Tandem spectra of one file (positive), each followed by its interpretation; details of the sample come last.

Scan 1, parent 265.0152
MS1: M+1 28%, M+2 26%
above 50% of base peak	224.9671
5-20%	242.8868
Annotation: Reads as inorganic or metal-containing ion. Retention 10.0 min. CE 35.

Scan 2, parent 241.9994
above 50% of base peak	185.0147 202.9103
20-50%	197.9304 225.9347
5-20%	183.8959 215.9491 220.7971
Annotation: Reads as inorganic or metal-containing ion. Retention 9.8 min. CE 35.

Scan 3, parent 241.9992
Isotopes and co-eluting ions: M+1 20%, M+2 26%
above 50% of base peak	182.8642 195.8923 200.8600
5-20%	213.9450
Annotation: Reads as inorganic or metal-containing ion. Retention 9.4 min. CE 35.

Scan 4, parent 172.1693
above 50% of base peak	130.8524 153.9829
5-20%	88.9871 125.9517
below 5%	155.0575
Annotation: Ion formula probably C10H22NO+. A better scan would help confirm this. Much of the strong signal is not assigned to this ion. Retention 8.9 min. CE 35.

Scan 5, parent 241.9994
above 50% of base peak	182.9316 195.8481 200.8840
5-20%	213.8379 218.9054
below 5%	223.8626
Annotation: Reads as inorganic or metal-containing ion. Retention 9.8 min. CE 35.

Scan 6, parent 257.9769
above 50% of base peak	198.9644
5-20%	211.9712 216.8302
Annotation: Reads as inorganic or metal-containing ion. Retention 9.4 min. CE 35.

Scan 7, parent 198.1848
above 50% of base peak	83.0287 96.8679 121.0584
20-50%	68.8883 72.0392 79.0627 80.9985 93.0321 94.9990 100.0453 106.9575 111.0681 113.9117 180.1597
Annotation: Ion formula probably C12H24NO+. Much of the strong signal is not assigned to this ion. Retention 9.1 min. CE 35.

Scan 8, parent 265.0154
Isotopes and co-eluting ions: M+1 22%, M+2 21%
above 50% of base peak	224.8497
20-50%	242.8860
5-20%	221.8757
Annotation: Reads as inorganic or metal-containing ion. Retention 9.9 min. CE 35.

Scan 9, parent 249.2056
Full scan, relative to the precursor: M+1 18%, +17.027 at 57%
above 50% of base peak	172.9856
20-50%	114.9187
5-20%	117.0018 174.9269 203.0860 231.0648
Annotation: Reads as inorganic or metal-containing ion. A better scan would help confirm this. Retention 8.9 min. CE 35.

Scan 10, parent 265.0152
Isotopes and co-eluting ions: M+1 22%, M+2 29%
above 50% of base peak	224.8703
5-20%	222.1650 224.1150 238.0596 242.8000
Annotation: Reads as inorganic or metal-containing ion. A better scan would help confirm this. Retention 9.4 min. CE 35.

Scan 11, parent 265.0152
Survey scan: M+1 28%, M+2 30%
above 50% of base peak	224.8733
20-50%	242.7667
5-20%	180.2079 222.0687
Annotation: Reads as inorganic or metal-containing ion. A better scan would help confirm this. Retention 9.5 min. CE 35.

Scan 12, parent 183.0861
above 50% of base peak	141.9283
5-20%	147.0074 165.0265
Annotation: Ion formula probably C6H15O6+. Much of the strong signal is not assigned to this ion. Retention 9.2 min. CE 35.

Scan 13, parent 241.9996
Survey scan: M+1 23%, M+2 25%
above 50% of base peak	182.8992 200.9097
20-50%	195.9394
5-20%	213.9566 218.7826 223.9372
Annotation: Reads as inorganic or metal-containing ion. Retention 9.9 min. CE 35.

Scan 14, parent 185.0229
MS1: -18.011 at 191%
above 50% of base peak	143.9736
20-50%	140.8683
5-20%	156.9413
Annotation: Reads as inorganic or metal-containing ion. Retention 10.0 min. CE 35.

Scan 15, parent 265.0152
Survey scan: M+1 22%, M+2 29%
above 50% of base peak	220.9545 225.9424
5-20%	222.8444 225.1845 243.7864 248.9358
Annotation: Reads as inorganic or metal-containing ion. Retention 9.4 min. CE 35.

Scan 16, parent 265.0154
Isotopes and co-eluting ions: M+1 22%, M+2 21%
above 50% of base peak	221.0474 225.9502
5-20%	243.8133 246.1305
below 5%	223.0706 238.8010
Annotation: Reads as inorganic or metal-containing ion. A better scan would help confirm this. Retention 9.9 min. CE 35.

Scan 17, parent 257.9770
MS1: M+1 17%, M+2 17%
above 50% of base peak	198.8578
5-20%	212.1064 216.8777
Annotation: Reads as inorganic or metal-containing ion. Retention 9.9 min. CE 35.

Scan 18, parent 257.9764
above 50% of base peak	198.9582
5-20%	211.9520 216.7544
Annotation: Reads as inorganic or metal-containing ion. Retention 9.5 min. CE 35.

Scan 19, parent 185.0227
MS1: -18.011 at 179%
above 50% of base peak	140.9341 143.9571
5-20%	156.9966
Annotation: Reads as inorganic or metal-containing ion. Retention 10.1 min. CE 35.

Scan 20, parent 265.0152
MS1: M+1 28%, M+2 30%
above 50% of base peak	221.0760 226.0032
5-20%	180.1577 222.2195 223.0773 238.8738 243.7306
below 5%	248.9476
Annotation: Reads as inorganic or metal-containing ion. A better scan would help confirm this. Retention 9.5 min. CE 35.

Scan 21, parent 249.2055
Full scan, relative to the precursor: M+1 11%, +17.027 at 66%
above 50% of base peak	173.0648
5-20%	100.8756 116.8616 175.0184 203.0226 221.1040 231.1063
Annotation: Reads as inorganic or metal-containing ion. A better scan would help confirm this. Retention 8.8 min. CE 35.

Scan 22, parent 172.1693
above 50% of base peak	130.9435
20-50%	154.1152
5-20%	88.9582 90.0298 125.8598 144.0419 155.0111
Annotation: Ion formula probably C10H22NO+. Much of the strong signal is not assigned to this ion. Retention 9.0 min. CE 35.

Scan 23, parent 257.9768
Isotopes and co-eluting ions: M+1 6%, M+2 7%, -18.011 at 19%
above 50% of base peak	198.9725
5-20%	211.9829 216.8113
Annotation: Reads as inorganic or metal-containing ion. Retention 10.0 min. CE 35.

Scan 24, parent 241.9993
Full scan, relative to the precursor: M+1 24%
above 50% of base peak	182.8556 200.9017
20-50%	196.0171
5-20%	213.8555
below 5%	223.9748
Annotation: Reads as inorganic or metal-containing ion. Retention 9.4 min. CE 35.

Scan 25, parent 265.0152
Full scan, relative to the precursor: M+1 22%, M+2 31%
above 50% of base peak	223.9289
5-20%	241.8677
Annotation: Reads as inorganic or metal-containing ion. A better scan would help confirm this. Retention 10.2 min. CE 35.

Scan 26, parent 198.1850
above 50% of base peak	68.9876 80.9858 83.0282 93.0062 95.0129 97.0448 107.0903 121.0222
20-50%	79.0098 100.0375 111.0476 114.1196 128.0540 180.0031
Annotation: Ion formula probably C12H24NO+. Much of the strong signal is not assigned to this ion. Retention 9.0 min. CE 35.

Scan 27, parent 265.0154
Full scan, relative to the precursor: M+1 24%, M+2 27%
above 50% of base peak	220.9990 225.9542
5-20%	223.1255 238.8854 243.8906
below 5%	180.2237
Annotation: Reads as inorganic or metal-containing ion. A better scan would help confirm this. Retention 9.9 min. CE 35.

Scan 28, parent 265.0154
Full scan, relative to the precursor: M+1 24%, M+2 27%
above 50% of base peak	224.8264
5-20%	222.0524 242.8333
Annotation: Reads as inorganic or metal-containing ion. Retention 9.9 min. CE 35.

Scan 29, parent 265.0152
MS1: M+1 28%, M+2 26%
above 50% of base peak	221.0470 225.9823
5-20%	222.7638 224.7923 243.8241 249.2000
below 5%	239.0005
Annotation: Reads as inorganic or metal-containing ion. A better scan would help confirm this. Retention 10.0 min. CE 35.

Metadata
Listed for the study as a whole: Petroselinum crispum, blank sample
Mass spectrometer: LTQ-FT (Thermo Fisher Scientific)
Sample: cultivar: Paramount; organism: Petroselinum crispum; treatment: greenhouse grown, 15N labeled
Study: LC-MS analysis of parsley
